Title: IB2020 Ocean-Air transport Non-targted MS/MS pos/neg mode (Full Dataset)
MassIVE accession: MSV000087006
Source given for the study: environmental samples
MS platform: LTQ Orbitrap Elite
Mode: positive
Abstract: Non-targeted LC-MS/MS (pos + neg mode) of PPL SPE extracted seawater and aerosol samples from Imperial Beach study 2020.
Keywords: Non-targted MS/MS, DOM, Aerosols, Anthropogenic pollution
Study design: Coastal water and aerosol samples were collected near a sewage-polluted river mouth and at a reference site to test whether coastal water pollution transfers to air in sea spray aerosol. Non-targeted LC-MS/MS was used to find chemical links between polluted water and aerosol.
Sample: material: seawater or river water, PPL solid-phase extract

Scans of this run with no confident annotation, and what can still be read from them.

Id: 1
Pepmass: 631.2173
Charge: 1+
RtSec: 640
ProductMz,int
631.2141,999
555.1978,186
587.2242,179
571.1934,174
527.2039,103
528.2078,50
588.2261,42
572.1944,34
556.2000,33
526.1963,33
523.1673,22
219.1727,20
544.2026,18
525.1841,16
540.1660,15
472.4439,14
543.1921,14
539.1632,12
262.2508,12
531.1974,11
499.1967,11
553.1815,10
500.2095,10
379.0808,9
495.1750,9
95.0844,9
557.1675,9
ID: Likely formula C36H30N4O7 ([M+H]+, ion C36H31N4O7+).
Peak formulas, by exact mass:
631.2141 C36H31N4O7+ precursor
587.2242 C35H31N4O5+ loss of CO2
571.1934 C34H27N4O5+ loss of C2H4O2
557.1675 C34H25N2O6+ loss of C2H6N2O
555.1978 C34H27N4O4+ loss of C2H4O3
95.0844 C7H11+
Chance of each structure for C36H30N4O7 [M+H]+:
22% C=CC1=C(C(=O)OC)c2cc3[nH]c(cc4nc(c5c6[nH]c(cc1n2)c(C)c6C(=O)C5C(=O)OC)C(C=CC(=O)O)=C4C)c(C)c3C=C
78% none of these

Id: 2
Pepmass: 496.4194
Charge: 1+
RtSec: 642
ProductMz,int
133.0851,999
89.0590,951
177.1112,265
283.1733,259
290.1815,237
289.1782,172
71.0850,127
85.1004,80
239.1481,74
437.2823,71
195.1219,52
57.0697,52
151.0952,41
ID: Likely formula C26H54O7 ([M+NH4]+, ion C26H58NO7+).
Peak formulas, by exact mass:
283.1733 C12H27O7+
239.1481 C10H23O6+
195.1219 C8H19O5+
151.0952 C6H15O4+
85.1004 C6H13+
71.0850 C5H11+
57.0697 C4H9+
Chance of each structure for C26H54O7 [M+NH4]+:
30% 3,6,9,12,15,18-Hexaoxadotriacontan-1-ol, CCCCCCCCCCCCCCOCCOCCOCCOCCOCCOCCO
7% CCCCCCCCCCCCC(C)OCCOCCOCCOCCOCCOCCO (in silico)
63% none of these

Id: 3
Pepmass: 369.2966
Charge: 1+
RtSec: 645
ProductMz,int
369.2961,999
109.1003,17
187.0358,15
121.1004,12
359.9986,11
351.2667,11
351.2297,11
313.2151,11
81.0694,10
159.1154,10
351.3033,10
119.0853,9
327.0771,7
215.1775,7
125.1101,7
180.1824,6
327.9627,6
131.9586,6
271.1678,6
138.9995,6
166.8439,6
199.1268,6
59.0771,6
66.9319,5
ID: The ion is C20H42NaO4+. Another ion of the same compound would help confirm this.

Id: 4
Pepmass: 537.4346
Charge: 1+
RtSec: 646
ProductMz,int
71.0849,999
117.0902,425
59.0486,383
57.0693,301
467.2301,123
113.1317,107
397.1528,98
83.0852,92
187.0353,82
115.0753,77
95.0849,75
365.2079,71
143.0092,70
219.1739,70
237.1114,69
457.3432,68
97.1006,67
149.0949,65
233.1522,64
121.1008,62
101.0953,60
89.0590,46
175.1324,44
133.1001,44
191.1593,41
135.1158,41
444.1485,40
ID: Likely formula C29H60O8 ([M+H]+, ion C29H61O8+).
Peak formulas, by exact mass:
233.1522 C15H21O2+
219.1739 C15H23O+
175.1324 C9H19O3+
149.0949 C10H13O+
135.1158 C10H15+
133.1001 C10H13+
121.1008 C9H13+
117.0902 C6H13O2+
115.0753 C6H11O2+
113.1317 C8H17+
101.0953 C6H13O+
97.1006 C7H13+
95.0849 C7H11+
83.0852 C6H11+
71.0849 C5H11+
59.0486 C3H7O+
57.0693 C4H9+
Chance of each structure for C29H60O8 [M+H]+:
16% CCCCCCCCOCC(C)OCC(C)OCC(C)OCC(C)OCC(C)OCC(C)OCC(C)O (in silico)
84% none of these

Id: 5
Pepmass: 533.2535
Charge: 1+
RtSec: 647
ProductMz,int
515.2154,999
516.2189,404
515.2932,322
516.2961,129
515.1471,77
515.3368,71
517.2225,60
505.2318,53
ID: Ion formula probably C33H33N4O3+. This scan alone may not settle the call.

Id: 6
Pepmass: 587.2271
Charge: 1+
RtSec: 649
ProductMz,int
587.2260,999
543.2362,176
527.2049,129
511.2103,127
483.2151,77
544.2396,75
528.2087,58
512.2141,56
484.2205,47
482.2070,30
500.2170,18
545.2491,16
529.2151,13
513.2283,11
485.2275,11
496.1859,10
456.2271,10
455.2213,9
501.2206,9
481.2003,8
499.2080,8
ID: Ion formula probably C35H31N4O5+. This scan alone may not settle the call.
Peak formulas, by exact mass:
587.2260 C35H31N4O5+ precursor
543.2362 C34H31N4O3+ loss of CO2
527.2049 C33H27N4O3+ loss of C2H4O2
511.2103 C33H27N4O2+ loss of C2H4O3
500.2170 C32H28N4O2+•
483.2151 C32H27N4O+ loss of C3H4O4
Chance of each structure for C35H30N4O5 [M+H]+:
27% C=CC1=C(C)c2cc3[nH]c(c(C=CC(=O)O)c3C)c3c4nc(cc5[nH]c(cc1n2)c(C)c5C=C)C(C)=C4C(=O)C3C(=O)OC
73% none of these

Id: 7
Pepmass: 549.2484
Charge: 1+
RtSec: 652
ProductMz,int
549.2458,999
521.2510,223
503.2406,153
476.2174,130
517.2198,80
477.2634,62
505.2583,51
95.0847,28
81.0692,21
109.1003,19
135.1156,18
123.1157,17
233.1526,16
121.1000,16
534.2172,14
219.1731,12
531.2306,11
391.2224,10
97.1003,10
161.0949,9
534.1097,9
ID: Precursor loses CO to 521.2510, CH4O to 517.2198, CH2O2 to 503.2406. Formula candidates: C20H41N2O15+ (89% of fragment height). If right, neutral C20H40N2O15, [M+H]+. If C20H41N2O15+: assigned ions: 521.2510 C19H41N2O14+, 517.2198 C19H37N2O14+, 505.2583 C19H41N2O13+, 503.2406 C19H39N2O13+, 477.2634 C18H41N2O12+, 233.1526 C15H21O2+, 219.1731 C15H23O+, 161.0949 C11H13O+, 135.1156 C10H15+, 123.1157 C9H15+, 121.1000 C9H13+, 109.1003 C8H13+, 97.1003 C7H13+, 95.0847 C7H11+, 81.0692 C6H9+. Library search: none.

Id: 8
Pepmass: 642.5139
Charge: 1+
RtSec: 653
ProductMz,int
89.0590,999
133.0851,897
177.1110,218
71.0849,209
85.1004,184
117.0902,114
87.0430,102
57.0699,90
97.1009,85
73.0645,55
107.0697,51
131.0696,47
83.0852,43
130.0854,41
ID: Tentatively CCCCCCCCCCCCCCCOCCOCCOCCOCCOCCOCCOCCOCCOCCO or a related isomer (C33H68O10, [M+NH4]+). Likely class: Organooxygen compounds.
Peak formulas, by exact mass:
177.1110 C8H17O4+
133.0851 C6H13O3+
131.0696 C6H11O3+
117.0902 C6H13O2+
107.0697 C4H11O3+
97.1009 C7H13+
89.0590 C4H9O2+
87.0430 C4H7O2+
85.1004 C6H13+
83.0852 C6H11+
73.0645 C4H9O+
71.0849 C5H11+
57.0699 C4H9+
Chance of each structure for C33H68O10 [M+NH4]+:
57% CCCCCCCCCCCCCCCOCCOCCOCCOCCOCCOCCOCCOCCOCCO
43% none of these

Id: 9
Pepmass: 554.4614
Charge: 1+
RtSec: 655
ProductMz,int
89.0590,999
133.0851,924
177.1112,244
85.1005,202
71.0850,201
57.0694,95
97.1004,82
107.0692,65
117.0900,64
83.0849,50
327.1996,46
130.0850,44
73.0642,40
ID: Tentatively CCCCCCCCCCCCCCCOCCOCCOCCOCCOCCOCCOCCO or a related isomer (C29H60O8, [M+NH4]+).
Peak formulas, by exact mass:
327.1996 C14H31O8+
117.0900 C6H13O2+
107.0692 C4H11O3+
97.1004 C7H13+
85.1005 C6H13+
83.0849 C6H11+
73.0642 C4H9O+
71.0850 C5H11+
57.0694 C4H9+
Chance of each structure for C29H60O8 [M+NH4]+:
63% CCCCCCCCCCCCCCCOCCOCCOCCOCCOCCOCCOCCO
37% none of these

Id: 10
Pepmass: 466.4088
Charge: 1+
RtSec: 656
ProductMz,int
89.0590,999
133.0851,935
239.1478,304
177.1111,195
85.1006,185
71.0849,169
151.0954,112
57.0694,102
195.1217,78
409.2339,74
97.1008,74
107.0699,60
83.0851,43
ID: Tentatively CCCCCCCCCCCCCCCOCCOCCOCCOCCOCCO or a related isomer (C25H52O6, [M+NH4]+). Likely class: Organooxygen compounds.
Peak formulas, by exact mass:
239.1478 C10H23O6+
195.1217 C8H19O5+
151.0954 C6H15O4+
107.0699 C4H11O3+
97.1008 C7H13+
85.1006 C6H13+
83.0851 C6H11+
71.0849 C5H11+
57.0694 C4H9+
Chance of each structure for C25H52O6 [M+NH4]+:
51% CCCCCCCCCCCCCCCOCCOCCOCCOCCOCCO
49% none of these

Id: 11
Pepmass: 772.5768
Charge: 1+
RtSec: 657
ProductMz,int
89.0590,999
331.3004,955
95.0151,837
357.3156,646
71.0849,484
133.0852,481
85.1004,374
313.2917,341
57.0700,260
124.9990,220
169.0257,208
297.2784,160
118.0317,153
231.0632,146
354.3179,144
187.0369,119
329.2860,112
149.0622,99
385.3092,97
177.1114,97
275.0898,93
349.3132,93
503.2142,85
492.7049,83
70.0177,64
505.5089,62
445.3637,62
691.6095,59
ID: By mass alone: 133.0852 C6H13O3+, 89.0590 C4H9O2+, 85.1004 C6H13+, 71.0849 C5H11+, 57.0700 C4H9+. No confident formula. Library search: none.

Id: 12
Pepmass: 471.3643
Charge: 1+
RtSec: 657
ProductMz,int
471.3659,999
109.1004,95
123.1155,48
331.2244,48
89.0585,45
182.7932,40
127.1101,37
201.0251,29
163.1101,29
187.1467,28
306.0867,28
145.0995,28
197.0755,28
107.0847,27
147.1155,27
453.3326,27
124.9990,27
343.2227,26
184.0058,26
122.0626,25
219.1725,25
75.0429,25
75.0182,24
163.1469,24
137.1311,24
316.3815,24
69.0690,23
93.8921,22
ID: By mass alone: 163.1469 C12H19+, 147.1155 C11H15+, 109.1004 C8H13+, 107.0847 C8H11+, 69.0690 C5H9+. No confident formula. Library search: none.

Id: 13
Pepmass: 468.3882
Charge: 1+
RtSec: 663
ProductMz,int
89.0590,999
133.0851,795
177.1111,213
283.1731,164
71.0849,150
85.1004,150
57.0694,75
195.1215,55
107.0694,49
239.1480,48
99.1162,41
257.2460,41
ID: Likely formula C24H50O7 ([M+NH4]+, ion C24H54NO7+). Likely class: Organooxygen compounds.
Peak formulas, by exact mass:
283.1731 C12H27O7+ loss of C12H27N
257.2460 C16H33O2+
239.1480 C10H23O6+
195.1215 C8H19O5+
107.0694 C4H11O3+
99.1162 C7H15+
85.1004 C6H13+
71.0849 C5H11+
57.0694 C4H9+
Chance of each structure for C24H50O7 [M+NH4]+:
38% Hexaethylene glycol monododecyl ether, CCCCCCCCCCCCOCCOCCOCCOCCOCCOCCO
5% CCCCCCCCCCC(C)OCCOCCOCCOCCOCCOCCO (in silico)
57% none of these

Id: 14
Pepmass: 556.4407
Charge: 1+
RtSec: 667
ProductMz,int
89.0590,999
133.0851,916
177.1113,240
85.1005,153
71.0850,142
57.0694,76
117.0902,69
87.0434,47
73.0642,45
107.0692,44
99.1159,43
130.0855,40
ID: Tentatively Octaethylene glycol monododecyl ether, CCCCCCCCCCCCOCCOCCOCCOCCOCCOCCOCCOCCO or a related isomer (C28H58O9, [M+NH4]+).
Peak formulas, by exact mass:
177.1113 C8H17O4+
133.0851 C6H13O3+
117.0902 C6H13O2+
107.0692 C4H11O3+
99.1159 C7H15+
89.0590 C4H9O2+
87.0434 C4H7O2+
85.1005 C6H13+
73.0642 C4H9O+
71.0850 C5H11+
57.0694 C4H9+
Chance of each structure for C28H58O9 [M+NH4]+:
57% Octaethylene glycol monododecyl ether, CCCCCCCCCCCCOCCOCCOCCOCCOCCOCCOCCOCCO
43% none of these

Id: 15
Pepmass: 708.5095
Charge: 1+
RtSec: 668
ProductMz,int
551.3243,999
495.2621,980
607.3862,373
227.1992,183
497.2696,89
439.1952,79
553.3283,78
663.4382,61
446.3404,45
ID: Formula candidates: C44H71NO4P+ (59% of fragment height). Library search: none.

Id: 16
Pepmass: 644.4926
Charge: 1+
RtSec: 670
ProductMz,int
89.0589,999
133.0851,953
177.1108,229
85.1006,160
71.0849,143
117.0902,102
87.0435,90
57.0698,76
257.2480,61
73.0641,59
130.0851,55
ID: Tentatively CCCCCCCCCCCCOCCOCCOCCOCCOCCOCCOCCOCCOCCOCCO or a related isomer (C32H66O11, [M+NH4]+). Likely class: Organooxygen compounds.
Peak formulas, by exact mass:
177.1108 C8H17O4+
133.0851 C6H13O3+
117.0902 C6H13O2+
89.0589 C4H9O2+
87.0435 C4H7O2+
85.1006 C6H13+
73.0641 C4H9O+
71.0849 C5H11+
57.0698 C4H9+
Chance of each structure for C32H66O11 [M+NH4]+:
51% CCCCCCCCCCCCOCCOCCOCCOCCOCCOCCOCCOCCOCCOCCO
49% none of these

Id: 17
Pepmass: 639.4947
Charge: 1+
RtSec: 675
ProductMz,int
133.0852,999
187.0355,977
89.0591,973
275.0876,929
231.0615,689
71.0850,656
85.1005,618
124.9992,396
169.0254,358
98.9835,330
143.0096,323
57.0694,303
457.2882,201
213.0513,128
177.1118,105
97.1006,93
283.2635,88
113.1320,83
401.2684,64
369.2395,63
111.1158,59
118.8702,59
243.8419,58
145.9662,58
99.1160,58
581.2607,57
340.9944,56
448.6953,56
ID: Likely formula C34H71O8P ([M+H]+, ion C34H72O8P+). Likely class: Organic phosphoric acids and derivatives.
Peak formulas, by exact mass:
275.0876 C8H20O8P+
231.0615 C6H16O7P+
213.0513 C6H14O6P+
187.0355 C4H12O6P+
169.0254 C4H10O5P+
143.0096 C2H8O5P+
124.9992 C2H6O4P+
113.1320 C8H17+
111.1158 C8H15+
99.1160 C7H15+
98.9835 H4O4P+
97.1006 C7H13+
85.1005 C6H13+
71.0850 C5H11+
57.0694 C4H9+
Chance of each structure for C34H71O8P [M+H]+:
30% bis[2-(2-tridecoxyethoxy)ethyl] hydrogen phosphate, CCCCCCCCCCCCCOCCOCCOP(=O)(O)OCCOCCOCCCCCCCCCCCCC
3% CCCCCCCCCCCCCCCCCCCCCCCCCCOCCOCCOCCOCCOP(=O)(O)O (in silico)
3% CCCCCCCCCCCCCOCCOCCOCCOCCOP(=O)(O)OCCCCCCCCCCCCC (in silico)
64% none of these

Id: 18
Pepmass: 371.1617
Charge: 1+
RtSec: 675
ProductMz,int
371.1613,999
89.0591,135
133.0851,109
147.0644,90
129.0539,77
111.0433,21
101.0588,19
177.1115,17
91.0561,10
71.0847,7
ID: Likely siloxane background ion. This scan alone may not settle the call.

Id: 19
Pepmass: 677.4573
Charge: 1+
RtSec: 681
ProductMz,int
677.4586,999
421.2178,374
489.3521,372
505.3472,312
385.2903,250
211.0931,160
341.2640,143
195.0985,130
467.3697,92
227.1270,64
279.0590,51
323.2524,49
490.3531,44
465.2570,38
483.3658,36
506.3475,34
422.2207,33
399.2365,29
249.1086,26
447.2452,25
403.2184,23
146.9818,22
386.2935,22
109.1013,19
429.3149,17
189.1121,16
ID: Ion formula probably C37H66NaO9+.
Peak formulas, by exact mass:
677.4586 C37H66NaO9+ precursor
505.3472 C28H50NaO6+ loss of C9H16O3
489.3521 C28H50NaO5+ loss of C9H16O4
483.3658 C28H51O6+ loss of C9H15NaO3
467.3697 C28H51O5+
429.3149 C22H46NaO6+
421.2178 C21H34NaO7+
385.2903 C20H42NaO5+
341.2640 C18H38NaO4+
249.1086 C12H18NaO4+
227.1270 C12H19O4+
211.0931 C9H16NaO4+
195.0985 C9H16NaO3+
109.1013 C8H13+
